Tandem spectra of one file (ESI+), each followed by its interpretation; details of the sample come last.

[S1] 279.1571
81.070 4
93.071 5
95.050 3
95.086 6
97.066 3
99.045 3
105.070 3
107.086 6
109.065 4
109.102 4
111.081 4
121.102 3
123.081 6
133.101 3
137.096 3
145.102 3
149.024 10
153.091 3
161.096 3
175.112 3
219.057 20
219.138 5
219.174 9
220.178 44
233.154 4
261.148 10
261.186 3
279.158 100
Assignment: Best ion formula, uncertain: C14H24NaO4+. This scan alone may not settle the call. Retention time: 7.4 min.

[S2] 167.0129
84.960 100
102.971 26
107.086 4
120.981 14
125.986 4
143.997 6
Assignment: Likely inorganic or metal-containing ion. Retention time: 7.4 min.

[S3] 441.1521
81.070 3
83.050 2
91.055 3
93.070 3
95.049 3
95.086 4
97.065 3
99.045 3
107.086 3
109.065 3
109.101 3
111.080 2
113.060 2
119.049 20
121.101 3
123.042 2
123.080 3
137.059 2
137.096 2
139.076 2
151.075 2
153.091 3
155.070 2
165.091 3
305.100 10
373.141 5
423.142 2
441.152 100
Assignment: Best ion formula, uncertain: C22H26NaO8+. Retention time: 7.6 min.
Peak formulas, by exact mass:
- 441.152 precursor
- 423.142 C22H24NaO7+ loss of H2O
- 305.100 C14H18NaO6+
- 165.091 C10H13O2+
- 155.070 C8H11O3+
- 153.091 C9H13O2+
- 151.075 C9H11O2+
- 139.076 C8H11O2+
- 137.096 C9H13O+
- 137.059 C6H10NaO2+
- 123.042 C5H8NaO2+
- 119.049 C8H7O+
- 113.060 C6H9O2+
- 111.080 C7H11O+
- 109.101 C8H13+
- 109.065 C7H9O+
- 107.086 C8H11+
- 99.045 C5H7O2+
- 97.065 C6H9O+
- 95.086 C7H11+
- 95.049 C6H7O+
- 93.070 C7H9+
- 91.055 C7H7+
- 83.050 C5H7O+
- 81.070 C6H9+

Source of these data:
Organism listed for the study: Lingulodinium
Mass spectrometer: Q Exactive
Study design: Environmental metabolomics of seawater dissolved organic matter and sea spray aerosol collected during a spring dinoflagellate red tide at a coastal pier. Samples were taken on successive days to follow changes over the bloom.
Material: sea spray aerosol (PPL extracted)
Method: positive mode
Setting: coastal pier, red tide bloom
Data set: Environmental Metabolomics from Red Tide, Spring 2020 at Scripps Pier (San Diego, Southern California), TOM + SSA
